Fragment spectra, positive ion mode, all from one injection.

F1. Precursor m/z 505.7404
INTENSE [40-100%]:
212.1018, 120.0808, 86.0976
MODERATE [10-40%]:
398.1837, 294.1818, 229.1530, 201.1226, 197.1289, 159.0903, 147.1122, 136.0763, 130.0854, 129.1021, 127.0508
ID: Fragments with one fitting formula: 136.0763 C8H10NO+, 127.0508 C5H7N2O2+. Possible markers: 136.0763 (tyrosine immonium). No confident formula. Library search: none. Eluted at 4.3 min.

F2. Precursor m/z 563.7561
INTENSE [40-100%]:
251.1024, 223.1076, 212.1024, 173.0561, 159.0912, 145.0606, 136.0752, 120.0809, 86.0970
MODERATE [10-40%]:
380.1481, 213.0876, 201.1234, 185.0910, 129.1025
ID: Fragments with one fitting formula: 173.0561 C6H9N2O4+, 145.0606 C5H9N2O3+, 86.0970 C5H12N+. Possible markers: 86.0970 (leucine or isoleucine immonium). No confident formula. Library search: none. Eluted at 4.3 min.

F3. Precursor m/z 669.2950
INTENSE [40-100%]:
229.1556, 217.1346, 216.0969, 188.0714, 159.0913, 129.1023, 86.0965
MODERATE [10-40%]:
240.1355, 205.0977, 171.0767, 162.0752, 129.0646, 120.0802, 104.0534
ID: Fragments with one fitting formula: 171.0767 C7H11N2O3+, 159.0913 C10H11N2+, 86.0965 C5H12N+. Possible markers: 159.0913 (tryptophan immonium), 86.0965 (leucine or isoleucine immonium). No confident formula. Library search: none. Eluted at 4.4 min.

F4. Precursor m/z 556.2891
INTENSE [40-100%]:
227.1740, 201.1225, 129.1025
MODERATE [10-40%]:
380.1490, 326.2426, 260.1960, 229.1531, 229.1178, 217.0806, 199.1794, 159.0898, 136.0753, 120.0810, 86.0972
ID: Fragments with one fitting formula: 86.0972 C5H12N+. Possible markers: 86.0972 (leucine or isoleucine immonium). No confident formula. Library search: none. Eluted at 4.5 min.

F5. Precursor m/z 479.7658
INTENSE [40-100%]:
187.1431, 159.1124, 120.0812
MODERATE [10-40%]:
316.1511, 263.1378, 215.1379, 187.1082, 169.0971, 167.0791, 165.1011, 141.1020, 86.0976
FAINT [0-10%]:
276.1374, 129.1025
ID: Fragments with one fitting formula: 169.0971 C8H13N2O2+. No confident formula. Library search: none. Eluted at 4.6 min.

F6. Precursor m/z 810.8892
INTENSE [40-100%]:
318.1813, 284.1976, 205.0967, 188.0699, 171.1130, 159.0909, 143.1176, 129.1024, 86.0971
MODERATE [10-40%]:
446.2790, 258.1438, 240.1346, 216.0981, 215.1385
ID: Fragments with one fitting formula: 171.1130 C8H15N2O2+, 86.0971 C5H12N+. Possible markers: 86.0971 (leucine or isoleucine immonium). No confident formula. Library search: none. Eluted at 4.6 min.

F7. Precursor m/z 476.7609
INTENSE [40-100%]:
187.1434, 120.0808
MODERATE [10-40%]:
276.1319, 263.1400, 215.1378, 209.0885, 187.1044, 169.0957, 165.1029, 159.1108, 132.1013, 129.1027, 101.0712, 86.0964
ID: Fragments with one fitting formula: 165.1029 C9H13N2O+, 101.0712 C4H9N2O+, 86.0964 C5H12N+. Possible markers: 86.0964 (leucine or isoleucine immonium). No confident formula. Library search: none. Eluted at 4.6 min.

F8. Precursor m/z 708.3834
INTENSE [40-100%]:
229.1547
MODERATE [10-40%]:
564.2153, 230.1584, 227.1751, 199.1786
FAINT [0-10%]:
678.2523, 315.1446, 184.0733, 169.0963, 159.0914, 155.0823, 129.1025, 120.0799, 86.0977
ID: Fragments with one fitting formula: 159.0914 C10H11N2+. No confident formula. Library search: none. Eluted at 4.6 min.

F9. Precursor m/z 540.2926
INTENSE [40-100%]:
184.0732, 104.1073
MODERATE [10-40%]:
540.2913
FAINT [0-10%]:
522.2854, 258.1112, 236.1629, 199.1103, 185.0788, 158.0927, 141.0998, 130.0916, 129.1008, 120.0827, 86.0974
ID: C24H47NO10P+; most likely C24H46NO10P as [M+H]+. No structure assigned. Eluted at 4.9 min.
Peaks: 86.0974 = C5H12N+; 104.1073 = C5H14NO+; 184.0732 = C5H15NO4P+; 199.1103 = C7H20O4P+; 258.1112 = C8H21NO6P+; 522.2854 = C24H45NO9P+ loss of H2O; 540.2913 = C24H47NO10P+ (precursor)

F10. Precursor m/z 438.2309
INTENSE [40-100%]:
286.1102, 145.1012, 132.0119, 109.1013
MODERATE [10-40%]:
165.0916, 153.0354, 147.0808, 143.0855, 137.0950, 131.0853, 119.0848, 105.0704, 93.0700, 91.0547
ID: Tentative composition C23H36NO5S+. Eluted at 5.2 min.
Peaks: 91.0547 = C7H7+; 93.0700 = C7H9+; 105.0704 = C8H9+; 109.1013 = C8H13+; 119.0848 = C9H11+; 131.0853 = C10H11+; 132.0119 = C4H6NO2S+; 143.0855 = C11H11+; 145.1012 = C11H13+; 147.0808 = C10H11O+; 165.0916 = C10H13O2+; 286.1102 = C13H20NO4S+ loss of C10H16O

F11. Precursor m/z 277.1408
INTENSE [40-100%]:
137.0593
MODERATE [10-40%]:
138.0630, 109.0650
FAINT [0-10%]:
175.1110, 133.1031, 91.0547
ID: Fragments with one fitting formula: 109.0650 C7H9O+, 91.0547 C7H7+. No confident formula. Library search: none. Eluted at 5.8 min.

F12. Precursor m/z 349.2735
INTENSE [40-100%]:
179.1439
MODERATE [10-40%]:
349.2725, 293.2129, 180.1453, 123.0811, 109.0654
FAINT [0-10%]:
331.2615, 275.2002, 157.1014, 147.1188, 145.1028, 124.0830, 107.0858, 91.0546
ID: [M+H]+ of C22H36O3; a weak lead is 12,15-Epoxy-13,14-dimethyleicosa-10,12,14-trienoic acid, CCCCCc1oc(C=CCCCCCCCCC(=O)O)c(C)c1C or something close to it. Eluted at 5.9 min.
Ranked candidates for C22H36O3 [M+H]+: 0.30 12,15-Epoxy-13,14-dimethyleicosa-10,12,14-trienoic acid, CCCCCc1oc(C=CCCCCCCCCC(=O)O)c(C)c1C; 0.04 10-(4-octylfuran-3-yl)dec-8-enoic acid, CCCCCCCCc1cocc1CC=CCCCCCCC(=O)O; 0.66 none of these
Peaks: 91.0546 = C7H7+; 107.0858 = C8H11+; 109.0654 = C7H9O+; 123.0811 = C8H11O+; 157.1014 = C12H13+ loss of C10H24O3; 179.1439 = C12H19O+ loss of C10H18O2; 275.2002 = C18H27O2+ loss of C4H10O; 349.2725 = C22H37O3+ (precursor)

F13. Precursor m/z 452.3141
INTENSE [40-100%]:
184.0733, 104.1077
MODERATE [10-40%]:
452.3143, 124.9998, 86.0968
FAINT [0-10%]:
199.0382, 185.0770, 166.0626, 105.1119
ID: Tentatively the lipid LPC O-14:1 (C22H46NO6P, [M+H]+). Eluted at 6.0 min.
Peaks: 86.0968 = C5H12N+; 104.1077 = C5H14NO+; 124.9998 = C2H6O4P+; 166.0626 = C5H13NO3P+; 184.0733 = C5H15NO4P+; 452.3143 = C22H47NO6P+ (precursor)

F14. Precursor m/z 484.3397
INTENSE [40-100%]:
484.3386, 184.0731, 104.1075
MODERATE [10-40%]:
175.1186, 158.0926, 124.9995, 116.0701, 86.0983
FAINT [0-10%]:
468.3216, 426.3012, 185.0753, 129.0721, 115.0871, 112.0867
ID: C23H51NO7P+; most likely C23H50NO7P as [M+H]+. No structure assigned. A better scan would help confirm this. Eluted at 6.0 min.
Peaks: 104.1075 = C5H14NO+; 116.0701 = C5H10NO2+; 124.9995 = C2H6O4P+; 184.0731 = C5H15NO4P+; 484.3386 = C23H51NO7P+ (precursor)

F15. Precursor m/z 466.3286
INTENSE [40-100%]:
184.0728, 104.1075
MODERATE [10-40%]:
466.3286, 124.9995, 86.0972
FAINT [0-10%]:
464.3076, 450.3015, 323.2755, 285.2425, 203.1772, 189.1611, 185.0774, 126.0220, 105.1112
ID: Tentatively the lipid LPC O-15:1 (C23H48NO6P, [M+H]+). Eluted at 6.2 min.
Peaks: 86.0972 = C5H12N+; 104.1075 = C5H14NO+; 124.9995 = C2H6O4P+; 184.0728 = C5H15NO4P+; 466.3286 = C23H49NO6P+ (precursor)

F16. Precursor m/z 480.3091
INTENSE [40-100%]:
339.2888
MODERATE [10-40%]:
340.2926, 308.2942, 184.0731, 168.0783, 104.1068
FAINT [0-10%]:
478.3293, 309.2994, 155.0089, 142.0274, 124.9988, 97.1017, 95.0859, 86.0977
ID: Ion formula C23H47NO7P+; adduct and structure open. Likely class: Glycerophospholipids. A better scan would help confirm this. Eluted at 6.7 min.
Peaks: 95.0859 = C7H11+; 97.1017 = C7H13+; 104.1068 = C5H14NO+; 168.0783 = C5H15NO3P+; 184.0731 = C5H15NO4P+; 308.2942 = C20H38NO+ loss of C3H9O6P; 339.2888 = C21H39O3+ loss of C2H8NO4P

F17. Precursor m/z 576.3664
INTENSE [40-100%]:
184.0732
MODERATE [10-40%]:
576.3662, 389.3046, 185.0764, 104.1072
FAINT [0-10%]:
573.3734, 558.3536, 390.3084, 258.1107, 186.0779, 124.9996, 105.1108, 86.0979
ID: C29H55NO8P+; most likely C29H54NO8P as [M+H]+. No structure assigned. Likely class: Glycerophospholipids. Eluted at 6.9 min.
Ranked candidates for C29H54NO8P [M+H]+: 0.06 CCCCCc1cc(C)c(CCCCCCCCCCC(=O)OC(CO)COP(=O)([O-])OCC[N+](C)(C)C)o1 (in silico); 0.05 CCCCCc1cc(C)c(CCCCCCCCCCC(=O)OCC(O)COP(=O)([O-])OCC[N+](C)(C)C)o1 (in silico); 0.89 none of these
Peaks: 104.1072 = C5H14NO+; 124.9996 = C2H6O4P+; 184.0732 = C5H15NO4P+; 389.3046 = C25H41O3+ loss of C4H14NO5P; 576.3662 = C29H55NO8P+ (precursor)

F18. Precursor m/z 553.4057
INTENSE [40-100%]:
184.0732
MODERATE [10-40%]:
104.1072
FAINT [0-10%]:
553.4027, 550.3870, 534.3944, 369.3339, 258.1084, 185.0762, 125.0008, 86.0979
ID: Likely the lipid PC O-20:0 (C28H58NO7P, [M+H]+). What was isolated is the M+1 isotope of that ion. Eluted at 7.4 min.

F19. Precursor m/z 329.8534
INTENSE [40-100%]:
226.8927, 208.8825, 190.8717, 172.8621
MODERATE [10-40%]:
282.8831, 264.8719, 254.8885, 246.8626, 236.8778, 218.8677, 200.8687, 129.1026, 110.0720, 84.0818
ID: Reads as inorganic or metal-containing ion. Eluted at 12.9 min.

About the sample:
Organism: Kyphosus cinerascens
Mass spectrometer: maXis
Preparation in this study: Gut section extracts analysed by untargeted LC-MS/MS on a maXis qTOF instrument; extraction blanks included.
This injection: setting: wild-caught; treatment: wild diet; material: pyloric caeca
Project: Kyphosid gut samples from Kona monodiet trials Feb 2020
Keywords: fish, seaweed, digestion, metabolomics
